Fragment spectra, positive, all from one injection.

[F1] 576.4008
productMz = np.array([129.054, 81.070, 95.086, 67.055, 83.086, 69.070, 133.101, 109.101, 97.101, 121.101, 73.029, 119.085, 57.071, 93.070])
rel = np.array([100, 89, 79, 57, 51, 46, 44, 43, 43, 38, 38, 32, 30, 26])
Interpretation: Low-mass fragments fit 133.101 C10H13+, 121.101 C9H13+, 119.085 C9H11+, 109.101 C8H13+, 97.101 C7H13+, 95.086 C7H11+, 93.070 C7H9+, 83.086 C6H11+, 81.070 C6H9+, 73.029 C3H5O2+, 69.070 C5H9+, 67.055 C5H7+, 57.071 C4H9+. Formula: undetermined. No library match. Eluted at 13.9 min.

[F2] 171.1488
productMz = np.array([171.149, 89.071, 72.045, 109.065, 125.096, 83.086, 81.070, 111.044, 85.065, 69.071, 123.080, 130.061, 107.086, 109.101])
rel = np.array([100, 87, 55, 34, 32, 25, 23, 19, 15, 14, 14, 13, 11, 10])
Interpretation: Low-mass fragments fit 125.096 C8H13O+, 109.101 C8H13+, 89.071 C3H9N2O+, 85.065 C5H9O+, 83.086 C6H11+, 81.070 C6H9+, 72.045 C3H6NO+, 69.071 C5H9+. Formula: undetermined. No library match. Eluted at 13.6 min.

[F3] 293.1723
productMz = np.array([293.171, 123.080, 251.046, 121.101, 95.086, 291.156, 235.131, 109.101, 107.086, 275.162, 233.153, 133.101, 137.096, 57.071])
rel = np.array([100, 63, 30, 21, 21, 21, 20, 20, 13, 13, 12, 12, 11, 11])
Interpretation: Low-mass fragments fit 121.101 C9H13+, 109.101 C8H13+, 107.086 C8H11+, 95.086 C7H11+, 57.071 C4H9+. Formula: undetermined. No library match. Eluted at 14.0 min.

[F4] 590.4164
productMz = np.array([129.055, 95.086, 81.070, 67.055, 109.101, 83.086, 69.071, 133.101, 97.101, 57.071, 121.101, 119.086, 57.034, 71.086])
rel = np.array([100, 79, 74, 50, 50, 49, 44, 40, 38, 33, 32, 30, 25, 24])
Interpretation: Low-mass fragments fit 133.101 C10H13+, 121.101 C9H13+, 119.086 C9H11+, 109.101 C8H13+, 97.101 C7H13+, 95.086 C7H11+, 83.086 C6H11+, 81.070 C6H9+, 71.086 C5H11+, 69.071 C5H9+, 67.055 C5H7+, 57.071 C4H9+, 57.034 C3H5O+. Formula: undetermined. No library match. Eluted at 13.7 min.

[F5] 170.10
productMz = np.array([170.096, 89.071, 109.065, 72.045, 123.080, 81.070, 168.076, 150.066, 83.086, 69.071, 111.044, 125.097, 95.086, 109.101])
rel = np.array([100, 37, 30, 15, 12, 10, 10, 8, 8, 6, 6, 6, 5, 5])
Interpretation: Low-mass fragments fit 109.101 C8H13+, 95.086 C7H11+, 89.071 C3H9N2O+, 83.086 C6H11+, 81.070 C6H9+, 69.071 C5H9+. Formula: undetermined. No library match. Eluted at 13.7 min.

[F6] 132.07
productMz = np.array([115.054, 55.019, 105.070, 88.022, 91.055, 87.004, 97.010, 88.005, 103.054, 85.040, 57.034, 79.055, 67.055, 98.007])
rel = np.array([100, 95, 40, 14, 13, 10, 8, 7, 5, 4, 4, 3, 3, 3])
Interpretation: Low-mass fragments fit 91.055 C7H7+. Formula: undetermined. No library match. Eluted at 13.8 min.

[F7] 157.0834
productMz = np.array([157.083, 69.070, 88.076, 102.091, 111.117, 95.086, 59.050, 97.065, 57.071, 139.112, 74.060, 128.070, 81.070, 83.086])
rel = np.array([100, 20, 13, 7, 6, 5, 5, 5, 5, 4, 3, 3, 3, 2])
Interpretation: Low-mass fragments fit 88.076 C4H10NO+, 59.050 C3H7O+, 57.071 C4H9+. Formula: undetermined. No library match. Eluted at 14.1 min.

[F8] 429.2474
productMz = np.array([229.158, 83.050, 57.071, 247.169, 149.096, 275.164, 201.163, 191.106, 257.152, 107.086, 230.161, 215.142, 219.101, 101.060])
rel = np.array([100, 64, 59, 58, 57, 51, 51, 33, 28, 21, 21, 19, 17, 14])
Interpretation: Low-mass fragments fit 107.086 C8H11+, 101.060 C5H9O2+, 83.050 C5H7O+, 57.071 C4H9+. Formula: undetermined. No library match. Eluted at 13.6 min.

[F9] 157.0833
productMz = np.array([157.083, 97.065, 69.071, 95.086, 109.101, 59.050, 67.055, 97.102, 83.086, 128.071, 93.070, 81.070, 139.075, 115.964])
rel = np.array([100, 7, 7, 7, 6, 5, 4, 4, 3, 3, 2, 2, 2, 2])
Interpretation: Low-mass fragments fit 59.050 C3H7O+. Formula: undetermined. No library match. Eluted at 13.9 min.

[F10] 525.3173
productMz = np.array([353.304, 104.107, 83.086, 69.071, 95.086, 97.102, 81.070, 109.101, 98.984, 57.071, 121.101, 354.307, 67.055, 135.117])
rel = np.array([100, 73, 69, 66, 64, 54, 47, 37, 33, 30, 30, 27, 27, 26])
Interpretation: Low-mass fragments fit 135.117 C10H15+, 121.101 C9H13+, 109.101 C8H13+, 104.107 C5H14NO+, 97.102 C7H13+, 95.086 C7H11+, 83.086 C6H11+, 81.070 C6H9+, 69.071 C5H9+, 67.055 C5H7+, 57.071 C4H9+. Often a marker: 104.107 (choline); isomers are possible. Formula: undetermined. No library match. Eluted at 13.9 min.

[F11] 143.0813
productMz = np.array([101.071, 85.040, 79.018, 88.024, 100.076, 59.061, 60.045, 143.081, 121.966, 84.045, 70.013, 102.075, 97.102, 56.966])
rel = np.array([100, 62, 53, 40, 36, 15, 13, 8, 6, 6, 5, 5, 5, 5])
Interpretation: Low-mass fragments fit 101.071 C4H9N2O+, 100.076 C5H10NO+, 85.040 C3H5N2O+, 84.045 C4H6NO+, 60.045 C2H6NO+, 59.061 C2H7N2+. Formula: undetermined. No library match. Eluted at 14.1 min.

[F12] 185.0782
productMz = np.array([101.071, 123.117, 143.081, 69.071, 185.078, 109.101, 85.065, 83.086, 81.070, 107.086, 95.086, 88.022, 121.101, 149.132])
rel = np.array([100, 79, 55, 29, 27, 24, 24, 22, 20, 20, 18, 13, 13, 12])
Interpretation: Low-mass fragments fit 143.081 C6H11N2O2+, 85.065 C5H9O+, 83.086 C6H11+, 69.071 C5H9+. Formula: undetermined. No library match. Eluted at 13.9 min.

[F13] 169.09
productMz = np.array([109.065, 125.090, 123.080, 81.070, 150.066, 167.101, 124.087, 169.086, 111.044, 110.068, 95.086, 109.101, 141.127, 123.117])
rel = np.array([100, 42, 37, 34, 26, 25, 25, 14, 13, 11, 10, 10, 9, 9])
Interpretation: Low-mass fragments fit 123.117 C9H15+, 109.101 C8H13+. Formula: undetermined. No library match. Eluted at 13.6 min.

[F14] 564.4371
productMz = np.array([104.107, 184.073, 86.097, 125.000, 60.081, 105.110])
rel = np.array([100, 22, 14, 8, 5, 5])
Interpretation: Low-mass fragments fit 104.107 C5H14NO+, 86.097 C5H12N+, 60.081 C3H10N+. Often a marker: 104.107 (choline); isomers are possible. Formula: undetermined. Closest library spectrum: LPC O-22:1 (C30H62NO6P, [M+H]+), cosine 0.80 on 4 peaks; too weak to name it. Eluted at 13.9 min.

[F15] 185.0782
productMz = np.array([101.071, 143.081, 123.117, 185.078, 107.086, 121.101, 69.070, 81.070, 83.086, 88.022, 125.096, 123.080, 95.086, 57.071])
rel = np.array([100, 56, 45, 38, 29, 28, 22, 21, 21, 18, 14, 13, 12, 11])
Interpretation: Low-mass fragments fit 143.081 C6H11N2O2+, 83.086 C6H11+, 69.070 C5H9+, 57.071 C4H9+. Formula: undetermined. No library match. Eluted at 13.7 min.

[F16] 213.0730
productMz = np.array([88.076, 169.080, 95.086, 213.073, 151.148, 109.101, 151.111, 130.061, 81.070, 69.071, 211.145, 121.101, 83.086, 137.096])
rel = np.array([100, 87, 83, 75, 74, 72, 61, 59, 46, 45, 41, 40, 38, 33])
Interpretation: Low-mass fragments fit 83.086 C6H11+, 81.070 C6H9+, 69.071 C5H9+. Formula: undetermined. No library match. Eluted at 13.8 min.

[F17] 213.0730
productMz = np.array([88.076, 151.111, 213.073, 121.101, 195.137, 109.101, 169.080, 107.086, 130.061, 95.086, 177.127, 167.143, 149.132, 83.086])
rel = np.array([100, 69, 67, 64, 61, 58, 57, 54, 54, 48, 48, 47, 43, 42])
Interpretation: Low-mass fragments fit 83.086 C6H11+. Formula: undetermined. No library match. Eluted at 13.6 min.

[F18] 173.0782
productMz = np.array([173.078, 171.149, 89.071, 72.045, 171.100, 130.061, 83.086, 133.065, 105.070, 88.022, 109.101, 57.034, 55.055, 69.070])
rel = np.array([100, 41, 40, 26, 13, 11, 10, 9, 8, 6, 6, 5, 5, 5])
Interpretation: Formula: undetermined. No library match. Eluted at 14.0 min.

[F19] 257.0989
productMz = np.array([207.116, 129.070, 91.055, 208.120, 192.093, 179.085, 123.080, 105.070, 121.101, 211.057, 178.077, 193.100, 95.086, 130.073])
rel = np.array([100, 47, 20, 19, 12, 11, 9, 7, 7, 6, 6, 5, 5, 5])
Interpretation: Low-mass fragments fit 129.070 C10H9+, 105.070 C8H9+, 95.086 C7H11+, 91.055 C7H7+. Often a marker: 91.055 (benzyl or tropylium); isomers are possible. Formula: undetermined. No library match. Eluted at 13.9 min.

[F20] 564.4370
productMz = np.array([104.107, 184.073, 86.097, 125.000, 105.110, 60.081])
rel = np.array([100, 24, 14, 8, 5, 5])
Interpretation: Low-mass fragments fit 104.107 C5H14NO+, 86.097 C5H12N+. Often a marker: 104.107 (choline); isomers are possible. Formula: undetermined. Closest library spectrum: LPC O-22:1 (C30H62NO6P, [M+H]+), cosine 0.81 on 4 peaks; too weak to name it. Eluted at 14.1 min.

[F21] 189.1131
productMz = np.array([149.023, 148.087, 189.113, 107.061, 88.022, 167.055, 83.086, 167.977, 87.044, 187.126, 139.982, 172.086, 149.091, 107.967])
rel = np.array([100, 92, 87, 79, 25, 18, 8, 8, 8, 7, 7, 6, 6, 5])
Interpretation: Low-mass fragments fit 148.087 C8H10N3+, 107.061 C6H7N2+, 87.044 C4H7O2+, 83.086 C6H11+. Formula: undetermined. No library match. Eluted at 14.1 min.

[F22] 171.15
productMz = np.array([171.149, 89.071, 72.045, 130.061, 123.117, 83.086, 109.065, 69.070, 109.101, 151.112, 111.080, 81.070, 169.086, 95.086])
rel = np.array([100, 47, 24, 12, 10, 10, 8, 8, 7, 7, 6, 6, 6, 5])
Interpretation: Low-mass fragments fit 123.117 C9H15+, 109.101 C8H13+, 95.086 C7H11+, 89.071 C3H9N2O+, 83.086 C6H11+, 81.070 C6H9+, 72.045 C3H6NO+, 69.070 C5H9+. Formula: undetermined. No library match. Eluted at 14.0 min.

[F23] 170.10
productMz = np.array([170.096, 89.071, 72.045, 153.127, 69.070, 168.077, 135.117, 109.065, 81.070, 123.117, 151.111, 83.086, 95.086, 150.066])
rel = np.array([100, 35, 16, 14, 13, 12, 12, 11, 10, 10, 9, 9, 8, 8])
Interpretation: Low-mass fragments fit 123.117 C9H15+, 95.086 C7H11+, 89.071 C3H9N2O+, 83.086 C6H11+, 81.070 C6H9+, 69.070 C5H9+. Formula: undetermined. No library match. Eluted at 14.0 min.

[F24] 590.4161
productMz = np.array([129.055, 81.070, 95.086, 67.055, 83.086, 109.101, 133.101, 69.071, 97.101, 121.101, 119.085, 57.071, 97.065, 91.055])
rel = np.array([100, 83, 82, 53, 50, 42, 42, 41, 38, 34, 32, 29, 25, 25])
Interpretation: Low-mass fragments fit 133.101 C10H13+, 121.101 C9H13+, 119.085 C9H11+, 109.101 C8H13+, 97.101 C7H13+, 97.065 C6H9O+, 95.086 C7H11+, 91.055 C7H7+, 83.086 C6H11+, 81.070 C6H9+, 69.071 C5H9+, 67.055 C5H7+, 57.071 C4H9+. Often a marker: 91.055 (benzyl or tropylium); isomers are possible. Formula: undetermined. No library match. Eluted at 14.1 min.

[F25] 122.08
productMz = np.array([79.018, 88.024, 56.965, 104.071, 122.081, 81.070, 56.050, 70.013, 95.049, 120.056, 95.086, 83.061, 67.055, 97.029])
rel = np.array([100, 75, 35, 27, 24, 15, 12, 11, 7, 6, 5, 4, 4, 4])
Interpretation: Low-mass fragments fit 104.071 C4H10NO2+. Formula: undetermined. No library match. Eluted at 13.6 min.

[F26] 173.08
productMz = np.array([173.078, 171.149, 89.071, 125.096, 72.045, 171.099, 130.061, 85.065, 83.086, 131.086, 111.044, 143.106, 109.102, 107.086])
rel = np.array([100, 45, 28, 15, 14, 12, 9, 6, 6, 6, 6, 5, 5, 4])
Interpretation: Low-mass fragments fit 111.044 C6H7O2+, 107.086 C8H11+, 85.065 C5H9O+, 83.086 C6H11+. Formula: undetermined. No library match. Eluted at 13.6 min.

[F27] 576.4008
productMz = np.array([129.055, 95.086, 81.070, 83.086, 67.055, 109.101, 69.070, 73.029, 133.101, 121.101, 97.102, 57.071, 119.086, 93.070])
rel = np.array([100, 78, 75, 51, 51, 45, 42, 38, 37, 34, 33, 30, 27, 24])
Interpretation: Low-mass fragments fit 133.101 C10H13+, 121.101 C9H13+, 119.086 C9H11+, 109.101 C8H13+, 97.102 C7H13+, 95.086 C7H11+, 93.070 C7H9+, 83.086 C6H11+, 81.070 C6H9+, 73.029 C3H5O2+, 69.070 C5H9+, 67.055 C5H7+, 57.071 C4H9+. Formula: undetermined. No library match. Eluted at 13.7 min.

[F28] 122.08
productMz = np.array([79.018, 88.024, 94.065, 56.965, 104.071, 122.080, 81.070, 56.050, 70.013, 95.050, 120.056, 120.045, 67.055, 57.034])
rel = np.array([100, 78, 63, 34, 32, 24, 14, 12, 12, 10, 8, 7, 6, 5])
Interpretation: Low-mass fragments fit 104.071 C4H10NO2+. Formula: undetermined. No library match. Eluted at 14.0 min.

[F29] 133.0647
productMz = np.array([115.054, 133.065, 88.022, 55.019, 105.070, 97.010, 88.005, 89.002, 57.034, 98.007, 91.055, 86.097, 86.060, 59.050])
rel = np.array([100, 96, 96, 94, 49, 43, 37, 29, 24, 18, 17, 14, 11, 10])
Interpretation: Low-mass fragments fit 115.054 C9H7+, 105.070 C8H9+, 91.055 C7H7+, 86.097 C5H12N+, 59.050 C3H7O+, 57.034 C3H5O+, 55.019 C3H3O+. Often a marker: 91.055 (benzyl or tropylium); isomers are possible. Formula: undetermined. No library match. Eluted at 14.0 min.

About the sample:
Organism: Nostoc punctiforme
Acquired on: Q Exactive
Preparation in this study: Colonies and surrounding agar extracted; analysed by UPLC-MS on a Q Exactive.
Strain: ATCC 29133 (PCC 73102)
Genotype: wild type
Medium: BG110 agar (no nitrogen)
Extract: colony and surrounding agar
Title: Nostoc punctiforme ATCC 29133
Accession: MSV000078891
